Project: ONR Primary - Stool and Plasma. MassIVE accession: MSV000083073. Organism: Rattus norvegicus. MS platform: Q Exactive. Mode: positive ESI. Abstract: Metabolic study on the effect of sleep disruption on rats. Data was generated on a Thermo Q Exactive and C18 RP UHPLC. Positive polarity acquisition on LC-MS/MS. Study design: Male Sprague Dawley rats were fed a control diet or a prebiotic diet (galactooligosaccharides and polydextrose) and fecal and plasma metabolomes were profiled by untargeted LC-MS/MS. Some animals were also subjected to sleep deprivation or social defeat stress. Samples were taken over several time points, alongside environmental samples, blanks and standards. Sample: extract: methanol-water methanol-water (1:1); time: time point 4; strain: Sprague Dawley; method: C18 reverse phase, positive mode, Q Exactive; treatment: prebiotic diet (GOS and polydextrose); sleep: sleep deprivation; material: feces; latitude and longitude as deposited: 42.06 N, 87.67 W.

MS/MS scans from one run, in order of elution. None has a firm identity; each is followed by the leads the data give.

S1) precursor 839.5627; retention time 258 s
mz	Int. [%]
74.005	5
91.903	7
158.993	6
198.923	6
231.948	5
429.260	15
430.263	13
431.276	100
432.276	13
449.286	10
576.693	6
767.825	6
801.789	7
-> Ion formula C48H80NaO10+; adduct and structure open.

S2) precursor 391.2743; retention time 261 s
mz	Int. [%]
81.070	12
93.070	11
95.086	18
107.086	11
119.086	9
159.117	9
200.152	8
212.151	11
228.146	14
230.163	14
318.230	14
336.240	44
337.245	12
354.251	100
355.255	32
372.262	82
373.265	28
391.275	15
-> Low-mass fragments fit 159.117 C12H15+, 119.086 C9H11+, 107.086 C8H11+, 95.086 C7H11+, 93.070 C7H9+, 81.070 C6H9+. No confident formula. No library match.

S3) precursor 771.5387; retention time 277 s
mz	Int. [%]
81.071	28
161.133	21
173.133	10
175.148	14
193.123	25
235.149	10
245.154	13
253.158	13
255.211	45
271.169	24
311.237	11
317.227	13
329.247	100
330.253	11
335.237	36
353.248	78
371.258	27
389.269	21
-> Low-mass fragments fit 173.133 C13H17+, 161.133 C12H17+, 81.071 C6H9+. No confident formula. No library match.

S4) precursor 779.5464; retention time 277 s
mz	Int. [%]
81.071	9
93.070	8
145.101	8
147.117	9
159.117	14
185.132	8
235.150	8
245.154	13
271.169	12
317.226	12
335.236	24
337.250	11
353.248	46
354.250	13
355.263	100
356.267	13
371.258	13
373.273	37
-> Low-mass fragments fit 159.117 C12H15+, 147.117 C11H15+, 145.101 C11H13+, 93.070 C7H9+. No confident formula. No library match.

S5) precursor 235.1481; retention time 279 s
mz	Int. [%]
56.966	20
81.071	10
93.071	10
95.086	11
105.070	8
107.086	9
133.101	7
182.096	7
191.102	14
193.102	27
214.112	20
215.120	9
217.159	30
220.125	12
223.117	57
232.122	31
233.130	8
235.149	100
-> Precursor loses C3H6 to 193.102. Low-mass fragments fit 107.086 C8H11+, 105.070 C8H9+, 95.086 C7H11+, 93.071 C7H9+. No confident formula. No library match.

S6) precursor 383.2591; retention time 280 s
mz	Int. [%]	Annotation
81.071	32	C6H9+
93.071	37	C7H9+
95.086	39	C7H11+
119.086	40	C9H11+
121.102	35	C9H13+
145.102	52	C11H13+
147.117	46	C11H15+
157.102	35	C12H13+
159.117	62	C12H15+
161.132	36	C12H17+
171.117	31	C13H15+
173.132	29	C13H17+
185.133	30	C14H17+ (loss of C11H18O3)
197.133	36	C15H17+ (loss of C10H18O3)
211.149	32	C16H19+ (loss of C9H16O3)
349.254	28
367.227	56	C24H31O3+ (loss of CH4)
367.265	100
-> Tentative composition C25H35O3+. Confidence 0.72.

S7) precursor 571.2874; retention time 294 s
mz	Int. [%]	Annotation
140.069	6
162.828	4
395.257	9	C24H36NaO3+ (loss of C6H8O6)
413.266	8	C24H38NaO4+ (loss of C6H6O5)
455.277	100	C26H40NaO5+ (loss of C4H4O4)
456.283	13
488.977	5
571.288	15	C30H44NaO9+ precursor
-> Tentative composition C30H44NaO9+. Confidence 0.65.

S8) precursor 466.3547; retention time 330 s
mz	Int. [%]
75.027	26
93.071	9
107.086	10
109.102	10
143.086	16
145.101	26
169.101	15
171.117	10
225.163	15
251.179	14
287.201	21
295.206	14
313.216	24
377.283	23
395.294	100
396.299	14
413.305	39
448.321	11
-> C27H48NO5+; most likely C27H44O5 as [M+NH4]+. No structure assigned.

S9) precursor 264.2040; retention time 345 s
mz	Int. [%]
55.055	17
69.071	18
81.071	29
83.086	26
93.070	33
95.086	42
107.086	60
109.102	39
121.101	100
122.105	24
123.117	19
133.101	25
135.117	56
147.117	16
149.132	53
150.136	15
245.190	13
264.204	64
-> Low-mass fragments fit 123.117 C9H15+, 109.102 C8H13+, 95.086 C7H11+, 83.086 C6H11+, 81.071 C6H9+. No confident formula. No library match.

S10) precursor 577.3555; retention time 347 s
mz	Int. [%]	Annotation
54.020	4
65.032	5
277.089	75	C21H11N+•
445.020	7
485.307	10
577.357	100	C40H46N2Na+ precursor
-> Tentative composition C40H46N2Na+. Another ion of the same compound would help confirm this. Confidence 0.50.

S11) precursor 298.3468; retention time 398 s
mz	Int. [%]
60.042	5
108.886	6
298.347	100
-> Tentative composition C20H44N+. This scan alone may not settle the call.

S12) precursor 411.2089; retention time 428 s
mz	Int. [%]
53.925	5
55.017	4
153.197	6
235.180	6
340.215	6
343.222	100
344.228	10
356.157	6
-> Ranked ion formulas (unconfirmed): C24H31N2O2S+ 0.12. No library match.
